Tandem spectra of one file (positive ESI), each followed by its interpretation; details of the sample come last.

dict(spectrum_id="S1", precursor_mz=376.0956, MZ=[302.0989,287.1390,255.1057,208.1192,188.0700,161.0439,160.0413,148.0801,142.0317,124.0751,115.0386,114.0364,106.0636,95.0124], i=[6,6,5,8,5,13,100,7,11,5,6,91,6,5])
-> C17H18N3O5S+; most likely C17H17N3O5S as [M+H]+. No structure assigned. Eluted at 3.9 min.
Chance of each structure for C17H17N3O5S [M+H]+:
CC1(C)SC2C(NC(=O)C(N=C=O)c3ccccc3)C(=O)N2C1C(=O)O (46%)
CC1(C)SC2C(N3C(=O)NC(c4ccccc4)C3=O)C(=O)N2C1C(=O)O (8%)
something else (46%)
Fragment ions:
302.0989 C16H16NO5+ loss of CH2N2S
188.0700 C11H10NO2+ loss of C6H8N2O3S
160.0413 C6H10NO2S+
142.0317 C6H8NOS+
124.0751 C7H10NO+
114.0364 C5H8NS+
106.0636 C7H8N+
95.0124 C5H3O2+

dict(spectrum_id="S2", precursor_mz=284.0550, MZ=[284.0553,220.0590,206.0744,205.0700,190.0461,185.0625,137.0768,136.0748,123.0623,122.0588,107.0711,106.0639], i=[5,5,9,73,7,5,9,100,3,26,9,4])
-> [M+H]+ of C10H12F3NO3S; best candidate, uncertain: Cc1c(OCC(F)(F)F)ccnc1CS(C)(=O)=O. Eluted at 3.0 min.
Chance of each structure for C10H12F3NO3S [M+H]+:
Cc1c(OCC(F)(F)F)ccnc1CS(C)(=O)=O (55%)
Cc1c(OCC(F)(F)F)ccnc1CS(=O)CO (8%)
something else (37%)
Fragment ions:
284.0553 C10H13F3NO3S+ (precursor)
190.0461 C8H7F3NO+ loss of C2H6O2S
185.0625 C9H13O2S+ loss of CF3NO
107.0711 C4H11O3+ loss of C6H2F3NS

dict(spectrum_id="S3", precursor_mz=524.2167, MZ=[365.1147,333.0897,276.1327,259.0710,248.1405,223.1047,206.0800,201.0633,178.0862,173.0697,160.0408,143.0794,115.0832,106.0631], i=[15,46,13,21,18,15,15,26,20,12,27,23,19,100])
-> Best ion formula, uncertain: C23H34N5O7S+. Eluted at 3.4 min.
Fragment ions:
276.1327 C14H18N3O3+
206.0800 C11H12NO3+
178.0862 C10H12NO2+
173.0697 C10H9N2O+
160.0408 C6H10NO2S+
106.0631 C7H8N+

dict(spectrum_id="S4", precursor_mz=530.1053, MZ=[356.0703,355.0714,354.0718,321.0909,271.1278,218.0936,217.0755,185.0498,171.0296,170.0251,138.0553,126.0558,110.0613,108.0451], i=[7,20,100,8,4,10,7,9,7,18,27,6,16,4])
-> Mass differences fit C6H8O6 to 354.0718. Fragments with one fitting formula: 110.0613 C6H8NO+. No formula scored well. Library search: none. Eluted at 3.3 min.

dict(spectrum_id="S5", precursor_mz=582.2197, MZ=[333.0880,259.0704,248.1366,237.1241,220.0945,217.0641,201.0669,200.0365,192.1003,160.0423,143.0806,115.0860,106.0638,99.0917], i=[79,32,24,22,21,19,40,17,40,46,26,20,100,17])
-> C25H36N5O9S+; most likely C25H35N5O9S as [M+H]+. No structure assigned. Eluted at 3.7 min.
Chance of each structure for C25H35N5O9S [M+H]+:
CCOC(=O)C(NC(=O)C(NC(=O)NCCN(CC)C(=O)C(=O)O)c1ccccc1)C1NC(C(=O)O)C(C)(C)S1 (in silico) (15%)
something else (85%)
Fragment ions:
220.0945 C12H14NO3+
200.0365 C8H10NO3S+
192.1003 C11H14NO2+
160.0423 C6H10NO2S+
143.0806 C6H11N2O2+
115.0860 C5H11N2O+
106.0638 C7H8N+
99.0917 C5H11N2+

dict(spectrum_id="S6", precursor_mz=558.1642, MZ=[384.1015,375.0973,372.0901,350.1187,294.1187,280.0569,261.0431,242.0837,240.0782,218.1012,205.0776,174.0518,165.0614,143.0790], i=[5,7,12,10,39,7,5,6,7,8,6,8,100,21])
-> [M+Na]+ of C23H29N5O8S; a weak lead is CCN1CCN(C(=O)NC(C(=O)NC(C(=O)O)C2NC(C(=O)O)C(C)(C)S2)c2ccccc2)C(=O)C1=O or something close to it. Eluted at 3.7 min.
Chance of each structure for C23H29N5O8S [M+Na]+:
CCN1CCN(C(=O)NC(C(=O)NC(C(=O)O)C2NC(C(=O)O)C(C)(C)S2)c2ccccc2)C(=O)C1=O (64%)
something else (36%)

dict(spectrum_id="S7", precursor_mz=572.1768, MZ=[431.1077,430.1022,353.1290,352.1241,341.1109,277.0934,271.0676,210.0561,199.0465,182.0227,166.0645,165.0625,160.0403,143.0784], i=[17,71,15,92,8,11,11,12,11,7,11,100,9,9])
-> [M+Na]+ of C24H31N5O8S; a weak lead is CCN1CCN(C(=O)NC(C(=O)NC(C(=O)OC)C2NC(C(=O)O)C(C)(C)S2)c2ccccc2)C(=O)C1=O or something close to it. Eluted at 4.3 min.
Chance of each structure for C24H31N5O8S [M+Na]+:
CCN1CCN(C(=O)NC(C(=O)NC(C(=O)OC)C2NC(C(=O)O)C(C)(C)S2)c2ccccc2)C(=O)C1=O (55%)
something else (45%)
Fragment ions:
143.0784 C4H12N2NaO2+

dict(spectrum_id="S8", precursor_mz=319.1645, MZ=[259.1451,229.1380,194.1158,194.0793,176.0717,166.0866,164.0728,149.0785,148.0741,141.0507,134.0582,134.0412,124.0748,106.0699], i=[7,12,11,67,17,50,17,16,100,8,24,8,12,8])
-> C17H23N2O4+; most likely C17H22N2O4 as [M+H]+. No structure assigned. Eluted at 3.9 min.
Fragment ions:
259.1451 C15H19N2O2+ loss of C2H4O2
194.1158 C11H16NO2+ loss of C6H7NO2
194.0793 C10H12NO3+ loss of C7H11NO
176.0717 C10H10NO2+ loss of C7H13NO2
166.0866 C9H12NO2+ loss of C8H11NO2
148.0741 C9H10NO+ loss of C8H13NO3
134.0582 C8H8NO+ loss of C9H15NO3
124.0748 C7H10NO+ loss of C10H13NO3

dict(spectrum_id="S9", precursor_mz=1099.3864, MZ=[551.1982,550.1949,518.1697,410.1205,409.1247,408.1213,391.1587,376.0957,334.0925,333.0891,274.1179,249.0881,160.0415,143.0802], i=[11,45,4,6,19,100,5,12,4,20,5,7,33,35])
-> Best ion formula, uncertain: C48H63N10O16S2+. Eluted at 4.2 min.
Chance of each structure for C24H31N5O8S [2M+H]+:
CCN1CCN(C(=O)NC(C(=O)NC(C(=O)OC)C2NC(C(=O)O)C(C)(C)S2)c2ccccc2)C(=O)C1=O (30%)
something else (70%)
Fragment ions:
160.0415 C6H10NO2S+
143.0802 C6H11N2O2+

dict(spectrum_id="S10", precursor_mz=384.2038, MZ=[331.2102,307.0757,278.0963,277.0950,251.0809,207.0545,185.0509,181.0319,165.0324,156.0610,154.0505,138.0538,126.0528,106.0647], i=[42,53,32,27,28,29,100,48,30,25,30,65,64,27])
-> Best ion formula, uncertain: C23H27N3NaO+. Another ion of the same compound would help confirm this. Much of the strong signal is not assigned to this ion. Eluted at 3.6 min.

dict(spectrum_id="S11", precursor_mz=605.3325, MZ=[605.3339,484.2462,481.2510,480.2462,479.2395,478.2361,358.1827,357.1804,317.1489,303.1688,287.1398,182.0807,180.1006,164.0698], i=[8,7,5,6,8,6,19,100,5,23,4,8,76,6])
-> C34H45N4O6+; most likely C34H44N4O6 as [M+H]+. No structure assigned. A better scan would help confirm this. Eluted at 4.6 min.
Fragment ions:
605.3339 C34H45N4O6+ (precursor)
479.2395 C29H35O6+ loss of C5H10N4
303.1688 C17H23N2O3+
182.0807 C9H12NO3+
180.1006 C10H14NO2+
164.0698 C9H10NO2+

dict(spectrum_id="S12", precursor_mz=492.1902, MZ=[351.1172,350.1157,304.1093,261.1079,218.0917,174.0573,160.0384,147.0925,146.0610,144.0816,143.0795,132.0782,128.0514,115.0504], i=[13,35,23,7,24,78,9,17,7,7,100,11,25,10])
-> [M+H]+ of C22H29N5O6S, probably CCN1CCN(C(=O)NC(C(=O)NCC2NC(C(=O)O)C(C)(C)S2)c2ccccc2)C(=O)C1=O. Eluted at 3.7 min.
Chance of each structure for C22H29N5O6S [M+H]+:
CCN1CCN(C(=O)NC(C(=O)NCC2NC(C(=O)O)C(C)(C)S2)c2ccccc2)C(=O)C1=O (74%)
something else (26%)
Fragment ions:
218.0917 C11H12N3O2+
174.0573 C7H12NO2S+ (*CC1NC(C(=O)O)C(C)(C)S1)
160.0384 C9H6NO2+
128.0514 C6H10NS+
115.0504 C4H7N2O2+

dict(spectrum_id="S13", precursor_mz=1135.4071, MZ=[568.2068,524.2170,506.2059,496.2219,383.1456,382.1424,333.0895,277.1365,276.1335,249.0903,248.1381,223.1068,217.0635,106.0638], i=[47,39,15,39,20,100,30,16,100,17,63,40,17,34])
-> Best ion formula, uncertain: C48H67N10O18S2+. Eluted at 3.4 min.
Fragment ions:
106.0638 C7H8N+

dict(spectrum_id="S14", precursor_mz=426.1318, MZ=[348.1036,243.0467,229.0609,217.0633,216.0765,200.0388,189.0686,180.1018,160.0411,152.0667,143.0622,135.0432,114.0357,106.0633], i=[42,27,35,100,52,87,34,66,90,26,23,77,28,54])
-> C18H24N3O7S+; most likely C18H23N3O7S as [M+H]+. No structure assigned. Likely class: Carboxylic acids and derivatives. Eluted at 3.6 min.
Fragment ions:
180.1018 C10H14NO2+
160.0411 C6H10NO2S+
152.0667 C3H10N3O4+
143.0622 C6H11N2S+
135.0432 C8H7O2+
114.0357 C5H8NS+
106.0633 C7H8N+

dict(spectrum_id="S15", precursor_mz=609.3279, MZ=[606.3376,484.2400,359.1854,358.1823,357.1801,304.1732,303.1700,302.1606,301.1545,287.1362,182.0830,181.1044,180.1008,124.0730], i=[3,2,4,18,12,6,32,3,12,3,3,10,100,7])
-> C33H45N4O7+; most likely C33H44N4O7 as [M+H]+. No structure assigned. Eluted at 4.4 min.
Chance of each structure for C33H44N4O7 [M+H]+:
CCC1=C(C)C(Cc2[nH]c(Cc3[nH]c(CC4NC(=O)C(C)=C4CCO)c(C)c3CCC(=O)O)c(CCC(=O)O)c2C)NC1=O (30%)
CC=C1C(=O)NC(Cc2[nH]c(Cc3[nH]c(=CC4NC(=O)C(C)C4CC)c(=CO)c3CCC(=O)O)c(CCC(=O)O)c2C)C1C (4%)
CCC1C(=O)NC(Cc2[nH]c(Cc3[nH]c(C=C4NC(=O)C(C)C4CC)c(C)c3CCC(=O)O)c(CCC(=O)O)c2C)C1=CO (4%)
something else (62%)
Fragment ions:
180.1008 C10H14NO2+

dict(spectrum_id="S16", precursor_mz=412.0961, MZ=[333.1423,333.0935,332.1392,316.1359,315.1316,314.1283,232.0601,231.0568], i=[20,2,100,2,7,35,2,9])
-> [M+H]+ of C17H18FN3O6S, probably sulfociprofloxacin, O=C(O)c1cn(C2CC2)c2cc(N3CCN(S(=O)(=O)O)CC3)c(F)cc2c1=O. Likely class: Quinolines and derivatives. Eluted at 3.5 min.
Chance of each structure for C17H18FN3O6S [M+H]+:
sulfociprofloxacin, O=C(O)c1cn(C2CC2)c2cc(N3CCN(S(=O)(=O)O)CC3)c(F)cc2c1=O (77%)
something else (23%)
Fragment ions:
332.1392 C17H19FN3O3+ (*N1CCN(c2cc3c(cc2F)c(=O)c(C(=O)O)cn3C2CC2)CC1)
314.1283 C17H17FN3O2+ loss of H2O4S

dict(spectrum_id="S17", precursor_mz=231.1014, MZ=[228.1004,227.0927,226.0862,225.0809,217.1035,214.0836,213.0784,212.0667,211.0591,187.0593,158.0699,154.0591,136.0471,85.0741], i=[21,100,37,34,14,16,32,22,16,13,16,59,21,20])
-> Best ion formula, uncertain: C12H16NaO3+. Another ion of the same compound would help confirm this. Much of the strong signal is not assigned to this ion. Eluted at 4.2 min.

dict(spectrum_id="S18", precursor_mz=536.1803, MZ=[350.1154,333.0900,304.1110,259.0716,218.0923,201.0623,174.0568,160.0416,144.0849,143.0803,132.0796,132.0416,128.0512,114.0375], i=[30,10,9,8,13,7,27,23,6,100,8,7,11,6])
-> [M+H]+ of C23H29N5O8S; a weak lead is CCN1CCN(C(=O)NC(C(=O)NC(C(=O)O)C2NC(C(=O)O)C(C)(C)S2)c2ccccc2)C(=O)C1=O or something close to it. Eluted at 3.6 min.
Chance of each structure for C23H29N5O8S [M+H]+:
CCN1CCN(C(=O)NC(C(=O)NC(C(=O)O)C2NC(C(=O)O)C(C)(C)S2)c2ccccc2)C(=O)C1=O (69%)
something else (31%)
Fragment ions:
174.0568 C7H12NO2S+
160.0416 C6H10NO2S+
143.0803 C6H11N2O2+
132.0796 C9H10N+
128.0512 C6H10NS+
114.0375 C5H8NS+

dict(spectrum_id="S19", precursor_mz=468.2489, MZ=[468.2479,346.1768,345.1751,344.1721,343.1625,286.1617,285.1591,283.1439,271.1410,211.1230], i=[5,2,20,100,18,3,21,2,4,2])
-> Formula candidates: C26H34N3O5+ 0.24. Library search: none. Eluted at 3.9 min.

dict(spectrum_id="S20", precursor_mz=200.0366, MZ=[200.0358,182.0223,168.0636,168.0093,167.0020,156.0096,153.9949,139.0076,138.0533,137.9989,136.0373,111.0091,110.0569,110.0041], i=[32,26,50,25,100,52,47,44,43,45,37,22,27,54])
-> C8H10NO3S+; most likely C8H9NO3S as [M+H]+. No structure assigned. Eluted at 3.8 min.
Fragment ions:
200.0358 C8H10NO3S+ (precursor)
168.0636 C8H10NO3+ loss of S
168.0093 C7H6NO2S+ loss of CH4O
156.0096 C6H6NO2S+ loss of C2H4O
153.9949 C6H4NO2S+ loss of C2H6O
138.0533 C7H8NO2+ loss of CH2OS
137.9989 C6H4NOS+ loss of C2H6O2
136.0373 C7H6NO2+ loss of CH4OS
110.0041 C5H4NS+ loss of C3H6O3

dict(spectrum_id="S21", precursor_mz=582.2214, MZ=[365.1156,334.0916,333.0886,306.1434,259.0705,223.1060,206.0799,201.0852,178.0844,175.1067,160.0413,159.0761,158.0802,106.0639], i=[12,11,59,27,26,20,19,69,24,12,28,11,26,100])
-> Best ion formula, uncertain: C25H36N5O9S+. Eluted at 4.2 min.
Fragment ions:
223.1060 C11H15N2O3+
206.0799 C11H12NO3+
201.0852 C8H13N2O4+
178.0844 C10H12NO2+
175.1067 C7H15N2O3+
160.0413 C6H10NO2S+
159.0761 C6H11N2O3+
158.0802 C7H12NO3+
106.0639 C7H8N+

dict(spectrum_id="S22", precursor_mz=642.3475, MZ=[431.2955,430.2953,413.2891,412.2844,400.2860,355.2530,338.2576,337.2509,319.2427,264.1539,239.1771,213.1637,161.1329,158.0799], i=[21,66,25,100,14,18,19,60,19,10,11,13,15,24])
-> [M+H]+ of C32H51NO12; a weak lead is CC(CCC(=O)NCC(=O)O)C1CCC2C3C(O)CC4CC(OC5OC(C(=O)O)C(O)C(O)C5O)CCC4(C)C3CC(O)C12C or something close to it. Eluted at 4.3 min.
Fragment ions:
430.2953 C26H40NO4+
400.2860 C25H38NO3+
337.2509 C24H33O+
239.1771 C18H23+
213.1637 C16H21+
161.1329 C12H17+
158.0799 C7H12NO3+

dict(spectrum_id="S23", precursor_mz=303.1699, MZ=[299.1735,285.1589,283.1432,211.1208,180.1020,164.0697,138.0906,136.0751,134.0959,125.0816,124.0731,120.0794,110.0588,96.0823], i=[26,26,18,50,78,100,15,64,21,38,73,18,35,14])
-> Mass differences fit H2O to 285.1589. No formula scored well. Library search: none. Eluted at 4.5 min.

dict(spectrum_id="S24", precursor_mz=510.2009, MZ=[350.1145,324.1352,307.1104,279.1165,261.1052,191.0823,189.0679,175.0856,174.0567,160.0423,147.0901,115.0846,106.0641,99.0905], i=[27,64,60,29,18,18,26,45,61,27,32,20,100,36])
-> Probably not a sample metabolite as such: calcium adduct ion, CaC18H38N4O8S+. Eluted at 3.0 min.

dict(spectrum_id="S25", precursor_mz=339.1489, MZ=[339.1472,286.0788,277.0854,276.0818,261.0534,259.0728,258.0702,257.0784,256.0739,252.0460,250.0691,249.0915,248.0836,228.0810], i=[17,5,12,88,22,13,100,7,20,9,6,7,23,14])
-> [M+H]+ of C20H19FN2O2; best candidate, uncertain: CN(C)CCCC1(c2ccc(F)cc2)OC(=O)c2cc(C#N)ccc21. Eluted at 4.0 min.
Chance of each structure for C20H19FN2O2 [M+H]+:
CN(C)CCCC1(c2ccc(F)cc2)OC(=O)c2cc(C#N)ccc21 (53%)
something else (47%)
Fragment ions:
339.1472 C20H20FN2O2+ (precursor)
276.0818 C18H11FNO+ loss of C2H9NO
258.0702 C18H9FN+ loss of C2H11NO2
256.0739 C15H11FNO2+ loss of C5H9N
252.0460 C15H7FNO2+ loss of C5H13N
249.0915 C17H13O2+ loss of C3H7FN2
248.0836 C17H11FN+ loss of C3H9NO2

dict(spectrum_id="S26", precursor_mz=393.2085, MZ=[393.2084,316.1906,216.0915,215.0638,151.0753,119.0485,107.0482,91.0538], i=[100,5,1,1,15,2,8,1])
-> [M+Na]+ of C16H34O9; best candidate, uncertain: Octaethylene glycol, OCCOCCOCCOCCOCCOCCOCCOCCO. Another ion of the same compound would help confirm this. Eluted at 2.8 min.
Fragment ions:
393.2084 C16H34NaO9+ (precursor)
151.0753 C9H11O2+
119.0485 C8H7O+
107.0482 C7H7O+
91.0538 C7H7+

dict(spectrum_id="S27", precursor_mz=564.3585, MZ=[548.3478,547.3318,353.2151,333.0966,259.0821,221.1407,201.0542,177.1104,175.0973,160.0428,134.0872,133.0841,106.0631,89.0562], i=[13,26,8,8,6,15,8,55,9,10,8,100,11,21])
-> [M+NH4]+ of C24H50O13, probably dodecaethylene glycol, OCCOCCOCCOCCOCCOCCOCCOCCOCCOCCOCCOCCO. Likely class: Organooxygen compounds. Eluted at 3.3 min.
Chance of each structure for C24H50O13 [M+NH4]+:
dodecaethylene glycol, OCCOCCOCCOCCOCCOCCOCCOCCOCCOCCOCCOCCO (78%)
OCCOCCOCCOCCOCCOCCCCOCCOCCOCCOCCOCCOO (6%)
COC(COCCOCCOCCOCCOCCOCCOCCOCCOCCOCCO)OC (4%)
something else (12%)
Fragment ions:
547.3318 C24H51O13+ loss of NH3
259.0821 C11H15O7+
201.0542 C12H9O3+
177.1104 C8H17O4+ (*CCOCCOCCOCCO)
175.0973 C8H15O4+
133.0841 C6H13O3+ (*CCOCCOCCO)

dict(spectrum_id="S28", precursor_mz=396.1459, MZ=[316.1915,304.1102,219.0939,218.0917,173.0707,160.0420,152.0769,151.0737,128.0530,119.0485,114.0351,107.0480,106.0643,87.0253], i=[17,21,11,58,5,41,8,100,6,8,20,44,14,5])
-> Formula candidates: C19H26NO6S+ 0.17. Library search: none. Eluted at 3.1 min.

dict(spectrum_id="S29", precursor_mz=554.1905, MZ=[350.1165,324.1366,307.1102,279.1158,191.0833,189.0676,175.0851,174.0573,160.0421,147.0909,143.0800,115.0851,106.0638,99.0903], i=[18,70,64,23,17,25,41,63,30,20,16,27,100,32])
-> Fragments with one fitting formula: 115.0851 C5H11N2O+, 99.0903 C5H11N2+. No formula scored well. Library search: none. Eluted at 2.9 min.

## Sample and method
Organism or sample type: Homo sapiens
MS platform: maXis
Material: plasma
Data set: S aureus infection biomarkers
Keywords: GNPS, Metabolomics, plasma, human
